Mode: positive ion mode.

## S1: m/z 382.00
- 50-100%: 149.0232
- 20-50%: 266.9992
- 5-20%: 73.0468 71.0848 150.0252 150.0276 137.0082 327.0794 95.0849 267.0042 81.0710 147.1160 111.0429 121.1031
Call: Likely metal adduct ion. This scan alone may not settle the call. Estimated probability 0.93. Retention 14.0 min.

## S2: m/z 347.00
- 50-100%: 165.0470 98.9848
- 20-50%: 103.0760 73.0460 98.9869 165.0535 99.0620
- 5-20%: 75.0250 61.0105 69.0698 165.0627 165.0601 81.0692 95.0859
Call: Low-mass fragments fit 95.0859 C7H11+, 69.0698 C5H9+. Retention 14.1 min.

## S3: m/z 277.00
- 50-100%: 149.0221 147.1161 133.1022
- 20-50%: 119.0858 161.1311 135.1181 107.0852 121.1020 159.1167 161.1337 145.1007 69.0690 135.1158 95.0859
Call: Not annotated. Retention 14.1 min.

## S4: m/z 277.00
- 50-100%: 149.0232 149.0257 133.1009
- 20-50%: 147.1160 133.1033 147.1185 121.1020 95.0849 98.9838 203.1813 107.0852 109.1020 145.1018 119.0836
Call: Unknown. Retention 14.0 min.

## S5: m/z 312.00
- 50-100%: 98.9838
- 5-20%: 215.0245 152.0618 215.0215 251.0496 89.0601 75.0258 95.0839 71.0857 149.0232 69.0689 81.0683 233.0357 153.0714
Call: Low-mass fragments fit 89.0601 C4H9O2+, 71.0857 C5H11+. Retention 14.0 min.

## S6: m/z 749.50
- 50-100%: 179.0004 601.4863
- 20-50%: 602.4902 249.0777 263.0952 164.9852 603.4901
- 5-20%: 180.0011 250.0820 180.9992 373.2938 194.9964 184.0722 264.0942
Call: Unassigned. Retention 14.0 min.

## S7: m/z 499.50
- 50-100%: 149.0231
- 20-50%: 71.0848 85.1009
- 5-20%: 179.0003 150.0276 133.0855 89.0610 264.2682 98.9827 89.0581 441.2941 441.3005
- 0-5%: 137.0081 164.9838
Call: Low-mass fragments fit 149.0231 C8H5O3+, 85.1009 C6H13+. Retention 14.0 min.

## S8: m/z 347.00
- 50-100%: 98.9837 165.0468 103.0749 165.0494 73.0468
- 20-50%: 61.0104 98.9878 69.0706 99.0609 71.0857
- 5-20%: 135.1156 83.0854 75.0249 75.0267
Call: Low-mass fragments fit 83.0854 C6H11+, 71.0857 C5H11+. Retention 14.1 min.

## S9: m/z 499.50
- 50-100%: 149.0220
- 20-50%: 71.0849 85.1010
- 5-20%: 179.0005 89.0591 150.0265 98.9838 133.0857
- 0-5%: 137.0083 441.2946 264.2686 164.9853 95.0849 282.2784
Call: Low-mass fragments fit 133.0857 C6H13O3+, 85.1010 C6H13+. Retention 14.0 min.

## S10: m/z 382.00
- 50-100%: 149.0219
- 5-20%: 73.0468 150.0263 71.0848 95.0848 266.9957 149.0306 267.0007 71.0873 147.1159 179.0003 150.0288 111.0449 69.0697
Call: Likely metal adduct ion. This scan alone may not settle the call. Estimated probability 0.93. Retention 14.0 min.

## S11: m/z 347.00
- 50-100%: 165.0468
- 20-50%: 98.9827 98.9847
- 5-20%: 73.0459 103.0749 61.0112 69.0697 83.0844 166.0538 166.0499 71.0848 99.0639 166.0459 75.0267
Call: Low-mass fragments fit 69.0697 C5H9+. Retention 14.0 min.

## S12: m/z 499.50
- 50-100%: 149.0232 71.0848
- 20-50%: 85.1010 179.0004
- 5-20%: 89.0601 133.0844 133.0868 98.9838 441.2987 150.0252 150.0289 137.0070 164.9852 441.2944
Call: Low-mass fragments fit 149.0232 C8H5O3+, 89.0601 C4H9O2+, 85.1010 C6H13+. Retention 14.0 min.

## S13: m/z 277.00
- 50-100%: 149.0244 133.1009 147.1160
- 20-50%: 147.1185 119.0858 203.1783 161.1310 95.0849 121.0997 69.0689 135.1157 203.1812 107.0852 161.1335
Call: Not annotated. Retention 14.0 min.

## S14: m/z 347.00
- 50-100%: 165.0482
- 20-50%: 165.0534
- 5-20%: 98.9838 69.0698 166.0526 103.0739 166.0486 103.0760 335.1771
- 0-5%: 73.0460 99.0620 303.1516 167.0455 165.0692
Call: Low-mass fragments fit 69.0698 C5H9+. Retention 14.0 min.

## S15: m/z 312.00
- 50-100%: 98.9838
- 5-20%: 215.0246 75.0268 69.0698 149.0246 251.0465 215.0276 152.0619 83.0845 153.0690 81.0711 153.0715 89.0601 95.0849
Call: Low-mass fragments fit 89.0601 C4H9O2+, 69.0698 C5H9+. Retention 14.1 min.

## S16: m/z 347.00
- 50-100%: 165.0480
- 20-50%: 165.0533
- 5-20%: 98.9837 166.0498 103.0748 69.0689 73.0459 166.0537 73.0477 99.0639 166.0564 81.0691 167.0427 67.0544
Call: Low-mass fragments fit 67.0544 C5H7+. Retention 14.0 min.

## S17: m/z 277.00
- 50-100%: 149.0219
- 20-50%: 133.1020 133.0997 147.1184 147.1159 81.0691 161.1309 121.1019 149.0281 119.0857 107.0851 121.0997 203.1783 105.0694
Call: Unknown. Retention 14.1 min.

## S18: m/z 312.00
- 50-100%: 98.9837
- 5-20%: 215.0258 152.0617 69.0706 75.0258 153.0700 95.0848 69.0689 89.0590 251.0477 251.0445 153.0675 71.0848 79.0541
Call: Low-mass fragments fit 79.0541 C6H7+. Retention 14.0 min.

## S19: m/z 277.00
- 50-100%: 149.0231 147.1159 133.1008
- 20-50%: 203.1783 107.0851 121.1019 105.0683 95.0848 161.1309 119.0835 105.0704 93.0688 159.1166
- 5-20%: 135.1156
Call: Low-mass fragments fit 149.0231 C8H5O3+. Retention 14.0 min.

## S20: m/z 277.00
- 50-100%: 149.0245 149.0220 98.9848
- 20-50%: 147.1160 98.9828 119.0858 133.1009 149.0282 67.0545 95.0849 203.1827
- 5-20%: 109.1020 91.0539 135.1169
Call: Low-mass fragments fit 91.0539 C7H7+, 67.0545 C5H7+. Retention 14.0 min.

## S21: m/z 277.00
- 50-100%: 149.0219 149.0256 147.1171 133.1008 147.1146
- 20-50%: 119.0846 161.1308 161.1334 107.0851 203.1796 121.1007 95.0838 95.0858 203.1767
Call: Not annotated. Retention 14.0 min.

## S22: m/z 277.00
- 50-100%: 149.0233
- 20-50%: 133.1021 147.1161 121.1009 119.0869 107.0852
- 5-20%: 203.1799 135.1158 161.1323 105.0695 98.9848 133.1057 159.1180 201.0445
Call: No confident match or formula. Retention 14.0 min.

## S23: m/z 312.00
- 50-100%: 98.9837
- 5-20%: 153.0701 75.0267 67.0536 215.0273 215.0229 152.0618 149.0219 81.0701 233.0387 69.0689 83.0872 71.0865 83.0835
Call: Low-mass fragments fit 81.0701 C6H9+. Retention 14.0 min.

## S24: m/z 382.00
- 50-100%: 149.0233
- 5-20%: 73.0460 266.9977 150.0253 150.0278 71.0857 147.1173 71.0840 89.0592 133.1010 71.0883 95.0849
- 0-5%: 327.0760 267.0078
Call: Likely metal adduct ion. This scan alone may not settle the call. Estimated probability 0.93. Retention 14.1 min.

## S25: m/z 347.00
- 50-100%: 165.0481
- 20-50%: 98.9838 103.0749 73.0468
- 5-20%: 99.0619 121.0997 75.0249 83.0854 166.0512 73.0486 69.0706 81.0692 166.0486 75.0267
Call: Low-mass fragments fit 83.0854 C6H11+. Retention 14.0 min.

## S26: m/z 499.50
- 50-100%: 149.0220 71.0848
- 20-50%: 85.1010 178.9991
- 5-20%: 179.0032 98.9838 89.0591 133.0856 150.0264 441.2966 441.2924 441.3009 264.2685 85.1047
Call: Low-mass fragments fit 133.0856 C6H13O3+, 85.1010 C6H13+. Retention 14.0 min.

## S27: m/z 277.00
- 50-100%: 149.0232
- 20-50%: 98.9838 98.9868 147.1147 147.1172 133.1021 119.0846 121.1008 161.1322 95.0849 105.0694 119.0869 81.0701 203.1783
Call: Unknown. Retention 14.0 min.

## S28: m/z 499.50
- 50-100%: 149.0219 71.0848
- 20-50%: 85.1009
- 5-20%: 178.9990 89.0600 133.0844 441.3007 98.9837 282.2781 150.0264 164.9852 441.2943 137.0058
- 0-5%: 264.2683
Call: Low-mass fragments fit 89.0600 C4H9O2+, 85.1009 C6H13+. Retention 14.0 min.

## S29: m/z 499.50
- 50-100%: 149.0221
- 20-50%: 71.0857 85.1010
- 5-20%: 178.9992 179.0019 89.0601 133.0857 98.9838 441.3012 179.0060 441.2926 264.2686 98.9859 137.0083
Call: Low-mass fragments fit 133.0857 C6H13O3+, 89.0601 C4H9O2+, 85.1010 C6H13+, 71.0857 C5H11+. Retention 14.1 min.

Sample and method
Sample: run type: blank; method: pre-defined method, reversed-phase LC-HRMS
